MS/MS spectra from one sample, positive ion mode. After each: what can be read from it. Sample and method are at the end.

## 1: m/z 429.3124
{"peakList": [[99.024, 20], [116.016, 81, "C4H6NOS+"], [116.053, 70, "C5H10NS+"], [130.048, 55, "C5H8NO3+"], [144.011, 54, "C5H6NO2S+"], [162.022, 76, "C5H8NO3S+"], [266.281, 34], [268.298, 428, "C18H38N+ loss of C5H7NO3S"], [269.302, 82], [280.298, 76, "C19H38N+ loss of C4H7NO3S"], [283.242, 56], [292.297, 72, "C20H38N+ loss of C3H7NO3S"], [309.259, 72, "C20H37S+ loss of C3H8N2O3"], [310.266, 27], [326.220, 36], [326.288, 999, "C20H40NS+ loss of C3H5NO3"], [327.294, 177], [328.284, 52, "C19H38NO3+ loss of C4H7NS"], [412.288, 86, "C23H42NO3S+ loss of NH3"], [429.313, 314, "C23H45N2O3S+ (precursor)"]]}
Assignment: Likely formula C23H44N2O3S ([M+H]+, ion C23H45N2O3S+). Retention 546 s.
Candidates for C23H44N2O3S [M+H]+, with the chance of each: CCCCCCCCCCCCCCCCCC1NC(C(=O)NCC(=O)O)CS1 (in silico) 0.10; CCCCCCCCC=CCCCCCCCCNC(CS)C(=O)NCC(=O)O (in silico) 0.07; other 0.83

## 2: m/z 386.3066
{"peakList": [[83.085, 38, "C6H11+"], [87.028, 25], [88.020, 40], [90.037, 90, "C3H8NS+"], [95.085, 42, "C7H11+"], [97.099, 34, "C7H13+"], [102.038, 40, "C4H8NS+"], [102.054, 38, "C4H8NO2+"], [109.101, 34, "C8H13+"], [130.066, 25], [134.025, 62, "C4H8NO2S+"], [144.083, 29], [268.299, 233, "C18H38N+ loss of C4H6O2S"], [269.298, 50], [294.311, 179, "C20H40N+ loss of C2H4O2S"], [295.315, 34], [297.259, 39, "C19H37S+ loss of C3H7NO2"], [299.276, 179], [306.317, 25], [323.274, 66, "C21H39S+ loss of CH5NO2"], [324.271, 44, "C20H38NS+ loss of C2H6O2"], [340.301, 795, "C21H42NS+ loss of CH2O2"], [341.305, 228], [342.301, 50], [368.296, 84, "C22H42NOS+ loss of H2O"], [369.285, 66], [370.281, 28], [386.307, 999, "C22H44NO2S+ (precursor)"]]}
Assignment: Tentative composition C22H44NO2S+. Retention 497 s.

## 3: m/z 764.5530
{"peakList": [[86.096, 30], [124.999, 22], [146.981, 242, "C2H5NaO4P+"], [184.072, 999], [185.076, 59], [279.267, 80], [559.507, 41], [581.486, 38], [582.495, 21], [705.479, 287, "C39H71NaO7P+ loss of C3H9N"], [706.482, 130], [707.485, 31], [764.552, 258, "C42H80NNaO7P+ (precursor)"]]}
Assignment: Tentative composition C42H80NNaO7P+. Retention 517 s.

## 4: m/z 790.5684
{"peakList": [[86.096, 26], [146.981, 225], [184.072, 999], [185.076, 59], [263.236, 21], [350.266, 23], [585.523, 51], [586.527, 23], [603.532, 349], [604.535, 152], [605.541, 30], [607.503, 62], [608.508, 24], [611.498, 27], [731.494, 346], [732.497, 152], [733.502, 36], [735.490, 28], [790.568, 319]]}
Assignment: Mass differences fit C3H9N to 731.494. No formula scored well. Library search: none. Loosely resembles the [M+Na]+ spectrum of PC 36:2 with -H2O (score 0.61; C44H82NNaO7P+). Retention 571 s.

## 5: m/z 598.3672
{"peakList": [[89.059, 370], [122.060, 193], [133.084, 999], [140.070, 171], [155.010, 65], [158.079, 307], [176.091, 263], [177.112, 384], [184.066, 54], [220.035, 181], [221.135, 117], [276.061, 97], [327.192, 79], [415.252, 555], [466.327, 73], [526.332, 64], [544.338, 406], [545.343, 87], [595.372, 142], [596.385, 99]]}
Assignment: Mass differences fit 3 H2O to 544.338. Fragments with one fitting formula: 89.059 C4H9O2+. Commonly read as 89.059 (polyethylene glycol unit), though other structures fit. No formula scored well. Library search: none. Retention 464 s.

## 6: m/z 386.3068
{"peakList": [[82.064, 55, "C5H8N+"], [90.036, 67, "C3H8NS+"], [95.083, 132], [198.964, 71], [216.974, 74], [268.298, 174, "C18H38N+ loss of C4H6O2S"], [294.313, 150, "C20H40N+ loss of C2H4O2S"], [299.276, 233, "C19H39S+ loss of C3H5NO2"], [323.274, 96, "C21H39S+ loss of CH5NO2"], [324.269, 78, "C20H38NS+ loss of C2H6O2"], [340.301, 830, "C21H42NS+ loss of CH2O2"], [341.305, 212], [342.302, 63], [352.317, 57, "C22H42NO2+ loss of H2S"], [368.300, 99, "C22H42NOS+ loss of H2O"], [370.277, 96, "C21H40NO2S+ loss of CH4"], [386.307, 999, "C22H44NO2S+ (precursor)"]]}
Assignment: Tentative composition C22H44NO2S+. Retention 487 s.

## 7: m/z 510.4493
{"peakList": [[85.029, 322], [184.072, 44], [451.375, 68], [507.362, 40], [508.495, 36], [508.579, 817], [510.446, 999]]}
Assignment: Tentative composition C31H60NO4+. Retention 575 s.

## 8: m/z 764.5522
{"peakList": [[86.097, 23], [146.980, 147, "C2H5NaO4P+"], [184.072, 999], [185.075, 83], [279.266, 48], [559.507, 30], [581.489, 29], [705.479, 225, "C39H71NaO7P+ loss of C3H9N"], [706.482, 113, "C38H70NNaO7P+ loss of C4H10"], [707.481, 24], [761.588, 26], [764.553, 214, "C42H80NNaO7P+ (precursor)"]]}
Assignment: Tentative composition C42H80NNaO7P+. Retention 513 s.

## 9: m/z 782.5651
{"peakList": [[86.096, 28], [146.981, 330], [164.992, 30], [184.073, 999, "C5H15NO4P+"], [185.076, 37], [575.500, 43], [576.502, 20], [577.519, 66, "C37H69O4+"], [578.521, 27], [597.481, 105], [598.487, 40], [599.498, 115], [600.498, 42], [721.476, 96], [722.478, 41], [723.491, 175, "C41H72O8P+ loss of C3H9N"], [724.499, 69], [780.549, 185], [782.563, 261, "C44H81NO8P+ (precursor)"]]}
Assignment: Tentative composition C44H81NO8P+. Retention 650 s.

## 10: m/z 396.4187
{"peakList": [[88.076, 8, "C4H10NO+"], [102.089, 14, "C5H12NO+"], [116.106, 9, "C6H14NO+"], [172.170, 17, "C10H22NO+"], [184.075, 8], [200.200, 100, "C12H26NO+ loss of C14H28"], [201.204, 11], [228.230, 78, "C14H30NO+ loss of C12H24"], [256.264, 42, "C16H34NO+ loss of C10H20"], [257.263, 9], [394.395, 7], [396.419, 999, "C26H54NO+ (precursor)"]]}
Assignment: Likely formula C26H53NO ([M+H]+, ion C26H54NO+). Retention 649 s.
Candidates for C26H53NO [M+H]+, with the chance of each: N-dodecyltetradecanamide, CCCCCCCCCCCCCC(=O)NCCCCCCCCCCCC 0.14; N-tetradecyldodecanamide, CCCCCCCCCCCCCCNC(=O)CCCCCCCCCCC 0.13; other 0.73

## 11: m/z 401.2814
{"peakList": [[83.087, 51], [95.084, 48, "C7H11+"], [116.013, 101], [116.052, 125, "C5H10NS+"], [130.053, 42], [162.017, 59], [184.075, 137], [240.268, 406, "C16H34N+ loss of C5H7NO3S"], [241.271, 59], [252.265, 111, "C17H34N+ loss of C4H7NO3S"], [264.268, 75, "C18H34N+ loss of C3H7NO3S"], [266.278, 42], [281.231, 153, "C18H33S+ loss of C3H8N2O3"], [298.257, 999, "C18H36NS+ loss of C3H5NO3"], [299.259, 230], [300.248, 49], [337.203, 116], [339.220, 55], [343.190, 54], [384.253, 85, "C21H38NO3S+ loss of NH3"], [401.281, 219, "C21H41N2O3S+ (precursor)"]]}
Assignment: Likely formula C21H40N2O3S ([M+H]+, ion C21H41N2O3S+). Retention 504 s.
Candidates for C21H40N2O3S [M+H]+, with the chance of each: CCCCCCCCCCCCCCCC1NC(C(=O)NCC(=O)O)CS1 (in silico) 0.18; other 0.82

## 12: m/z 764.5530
{"peakList": [[146.981, 135, "C2H5NaO4P+"], [184.072, 999], [185.075, 46], [279.267, 43], [559.506, 30], [581.489, 25], [705.480, 219, "C39H71NaO7P+ loss of C3H9N"], [706.482, 88], [707.488, 27], [764.551, 205, "C42H80NNaO7P+ (precursor)"]]}
Assignment: Tentative composition C42H80NNaO7P+. Retention 550 s.

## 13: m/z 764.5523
{"peakList": [[86.096, 73, "C5H12N+"], [109.101, 23], [135.116, 20], [146.981, 612, "C2H5NaO4P+"], [147.984, 21], [164.992, 47, "C2H7NaO5P+"], [184.072, 999], [185.075, 62], [279.266, 188], [280.271, 39], [559.506, 133], [560.509, 51], [581.486, 100], [582.491, 52], [705.479, 869, "C39H71NaO7P+ loss of C3H9N"], [706.483, 407], [707.487, 96], [764.553, 767, "C42H80NNaO7P+ (precursor)"]]}
Assignment: Tentative composition C42H80NNaO7P+. Retention 535 s.

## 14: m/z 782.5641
{"peakList": [[86.097, 42, "C5H12N+"], [146.981, 289], [164.992, 23], [184.073, 999, "C5H15NO4P+"], [185.076, 43], [575.500, 33], [576.502, 20], [577.518, 90, "C37H69O4+"], [578.518, 26], [597.487, 76], [598.485, 47], [599.500, 164], [600.503, 45], [721.476, 99], [722.477, 49], [723.494, 143, "C41H72O8P+ loss of C3H9N"], [724.494, 63, "C40H71NO8P+ loss of C4H10"], [780.549, 161], [782.565, 269, "C44H81NO8P+ (precursor)"]]}
Assignment: Tentative composition C44H81NO8P+. Class: Glycerophospholipids. Retention 652 s.

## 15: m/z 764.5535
{"peakList": [[146.980, 107, "C2H5NaO4P+"], [184.072, 999], [185.075, 67], [279.268, 28], [559.506, 27], [705.479, 154, "C39H71NaO7P+ loss of C3H9N"], [706.483, 58], [761.581, 30], [764.552, 128, "C42H80NNaO7P+ (precursor)"]]}
Assignment: Tentative composition C42H80NNaO7P+. Retention 503 s.

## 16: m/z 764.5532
{"peakList": [[86.096, 45, "C5H12N+"], [146.981, 396, "C2H5NaO4P+"], [164.991, 29], [184.072, 999], [185.075, 68], [279.267, 116], [280.270, 25], [559.505, 82], [560.508, 38], [581.489, 82], [582.488, 33], [705.480, 636, "C39H71NaO7P+ loss of C3H9N"], [706.483, 283], [707.485, 69], [764.552, 613, "C42H80NNaO7P+ (precursor)"]]}
Assignment: Tentative composition C42H80NNaO7P+. Retention 543 s.

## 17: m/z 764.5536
{"peakList": [[86.096, 26], [124.999, 21], [146.981, 235, "C2H5NaO4P+"], [184.072, 999], [185.075, 56], [279.267, 79], [559.507, 59], [581.487, 39], [705.479, 310, "C39H71NaO7P+ loss of C3H9N"], [706.484, 134], [707.486, 24], [764.552, 262, "C42H80NNaO7P+ (precursor)"]]}
Assignment: Tentative composition C42H80NNaO7P+. Retention 548 s.

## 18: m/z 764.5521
{"peakList": [[86.097, 43, "C5H12N+"], [146.980, 345, "C2H5NaO4P+"], [164.990, 20], [184.072, 999], [185.075, 61], [279.266, 109], [280.269, 21], [559.504, 58], [560.509, 34], [581.487, 70], [582.493, 25], [705.479, 538, "C39H71NaO7P+ loss of C3H9N"], [706.483, 241], [707.487, 54], [761.586, 25], [764.552, 536, "C42H80NNaO7P+ (precursor)"]]}
Assignment: Tentative composition C42H80NNaO7P+. Retention 515 s.

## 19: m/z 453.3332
{"peakList": [[187.036, 999, "C9H8NaO3+"], [188.040, 99], [205.046, 49], [453.333, 140, "C28H46NaO3+ (precursor)"]]}
Assignment: Tentative composition C28H46NaO3+. Retention 642 s.
Candidates for C28H46O3 [M+Na]+, with the chance of each: Cc1c(O)cc2c(c1C=O)OC(C)(CCCC(C)CCCC(C)CCCC(C)C)CC2 0.11; Cc1cc(O)c(C=O)c2c1OC(C)(CCCC(C)CCCC(C)CCCC(C)C)CC2 0.10; CC(=O)c1c(O)ccc2c1OC(C)(CCCC(C)CCCC(C)CCCC(C)C)CC2 0.06; CC(=O)c1cc2c(cc1O)OC(C)(CCCC(C)CCCC(C)CCCC(C)C)CC2 0.04; other 0.69

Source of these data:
Source given for the study: food metagenome
Acquired on: maXis
Study design: A diverse collection of food and beverage samples (fruit, vegetables, meat, fish, dairy, tea, coffee) was profiled by LC-MS for the Global FoodOmics project. The data support a Qemistree molecular-family analysis of food chemistry rather than a controlled comparison.
Sample metadata: material: Chuck_roast_raw
Title: Qemistree Food data set with inputs
MassIVE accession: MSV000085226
